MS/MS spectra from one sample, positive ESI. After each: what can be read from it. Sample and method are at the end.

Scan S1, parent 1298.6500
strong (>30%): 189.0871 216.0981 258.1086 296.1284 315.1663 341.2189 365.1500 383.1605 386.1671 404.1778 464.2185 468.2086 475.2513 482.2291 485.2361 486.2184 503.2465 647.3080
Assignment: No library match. Formula: undetermined. RT = 4.9 min

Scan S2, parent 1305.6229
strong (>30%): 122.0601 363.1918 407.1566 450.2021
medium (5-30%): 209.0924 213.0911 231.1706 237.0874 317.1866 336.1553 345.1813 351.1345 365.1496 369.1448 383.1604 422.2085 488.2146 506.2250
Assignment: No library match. Formula: undetermined. Fragments with one fitting formula: 122.0601 C7H8NO+. RT = 5.0 min

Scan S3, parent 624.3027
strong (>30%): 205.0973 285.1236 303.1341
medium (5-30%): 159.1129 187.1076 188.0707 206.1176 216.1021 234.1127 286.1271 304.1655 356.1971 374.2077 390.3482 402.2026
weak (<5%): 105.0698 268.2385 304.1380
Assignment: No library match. Ranked ion formulas (unconfirmed): C32H42N5O8+ 0.17. Fragments with one fitting formula: 159.1129 C7H15N2O2+. RT = 5.0 min

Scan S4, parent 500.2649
strong (>30%): 159.1170 [C12H15+] 187.1119 [C13H15O+] 219.1382 [C14H19O2+] 390.3482
medium (5-30%): 107.0856 [C8H11+] 159.0807 [C11H11O+] 172.0885 [C12H12O+•] 178.0865 [C10H12NO2+] 190.0864 [C11H12NO2+] 199.1119 [C14H15O+] 230.0813 [C13H12NO3+] 258.1126 [C15H16NO3+] 268.2386 282.1127 [C17H16NO3+] 296.1281 [C18H18NO3+] 390.2064 [C25H28NO3+] 391.3514 418.2012 [C26H28NO4+ (loss of C2H10O3)]
Assignment: Best ion formula, uncertain: C28H38NO7+. (p = 0.73). RT = 4.9 min.
Chance of each structure: Gedunin, CC(=O)OC1CC2C(C)(C)C(=O)C=CC2(C)C2CCC3(C)C(c4ccoc4)OC(=O)C4OC43C12C as [M+NH4]+ (0.25); CCCC1=C(C(O)CCC(C)=Cc2cc(C)c(O)c(C)c2)C(CO)C2C(=O)N(C(=O)OC)C(=O)C2C1 as [M+H]+ (0.04); something else (0.71)

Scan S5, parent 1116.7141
strong (>30%): 1072.7253 [C56H102N3O16+ (loss of CO2)] 1116.7150 [C57H102N3O18+ precursor]
medium (5-30%): 268.2385 [C15H30N3O+] 390.3477 [C24H44N3O+] 698.4965 [C37H68N3O9+] 756.5374 [C40H74N3O10+] 764.5052 [C41H70N3O10+] 800.5306 1012.7043 [C54H98N3O14+] 1054.7152 [C56H100N3O15+ (loss of CH2O3)] 1073.7286 1080.6947 [C57H98N3O16+ (loss of 2 H2O)] 1098.7050 [C57H100N3O17+ (loss of H2O)]
weak (<5%): 738.5261 [C40H72N3O9+] 742.4846 [C38H68N3O11+] 1013.7045 1062.6830 [C57H96N3O15+ (loss of 3 H2O)] 1099.7058
Assignment: Best ion formula, uncertain: C57H102N3O18+. (p = 0.65). RT = 4.8 min.
Chance of each structure for C57H101N3O18 [M+H]+: Guanidylfungin B, CC(=CCCCCCNC(=N)N)CC(C)C1OC(=O)C(C)C(OC(=O)CC(=O)O)C=CC(C)C(O)CC(O)C(C)C(O)CCC(C)C(O)CC2(O)OC(CC(O)CC(O)CC(O)C(C)C(O)C(C)=CCCC1C)CC(O)C2O (0.38); CC(=CCCCCCNC(=N)N)CC(C)C1OC(=O)C(C)C(O)C=CC(C)C(O)CC(O)C(C)C(O)CCC(C)C(O)CC2(O)OC(CC(OC(=O)CC(=O)O)CC(O)CC(O)C(C)C(O)C(C)=CCCC1C)CC(O)C2O (0.15); something else (0.47)

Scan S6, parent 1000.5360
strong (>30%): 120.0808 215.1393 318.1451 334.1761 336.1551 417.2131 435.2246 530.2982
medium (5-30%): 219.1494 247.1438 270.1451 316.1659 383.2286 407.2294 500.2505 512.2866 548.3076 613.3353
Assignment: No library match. Formula: undetermined. Fragments with one fitting formula: 120.0808 C8H10N+. Commonly read as 120.0808 (phenylalanine immonium), though other structures fit. RT = 4.9 min

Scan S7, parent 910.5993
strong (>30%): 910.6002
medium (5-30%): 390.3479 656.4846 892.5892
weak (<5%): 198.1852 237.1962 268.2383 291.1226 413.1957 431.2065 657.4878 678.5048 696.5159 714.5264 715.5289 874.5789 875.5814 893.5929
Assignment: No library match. Formula: undetermined. Precursor loses H2O to 892.5892, 2 H2O to 874.5789. RT = 4.9 min

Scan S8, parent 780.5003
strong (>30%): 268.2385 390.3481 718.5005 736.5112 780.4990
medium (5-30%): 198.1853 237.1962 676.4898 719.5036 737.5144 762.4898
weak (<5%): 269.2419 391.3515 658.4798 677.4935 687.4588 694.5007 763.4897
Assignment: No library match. Formula: undetermined. Precursor loses H2O to 762.4898, CO2 to 736.5112. RT = 4.9 min

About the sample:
Organism or sample type: Streptomyces sp.
Mass spectrometer: Q Exactive
Preparation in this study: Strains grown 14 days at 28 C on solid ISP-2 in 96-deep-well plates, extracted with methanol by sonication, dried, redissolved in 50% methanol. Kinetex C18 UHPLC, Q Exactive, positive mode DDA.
Sample: time: 14 days; medium: ISP-2 agar; material: culture extract; method: C18 reversed phase, positive mode DDA, Q Exactive; extract: methanol
Study: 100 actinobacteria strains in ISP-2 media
